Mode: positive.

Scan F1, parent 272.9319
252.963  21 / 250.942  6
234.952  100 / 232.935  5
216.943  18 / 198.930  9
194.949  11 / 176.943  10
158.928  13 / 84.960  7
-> Reads as inorganic or metal-containing ion. Confidence 0.80. tR 0.8 min.

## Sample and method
MS platform: impact
Method: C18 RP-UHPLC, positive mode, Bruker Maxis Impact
Run type: blank
Title: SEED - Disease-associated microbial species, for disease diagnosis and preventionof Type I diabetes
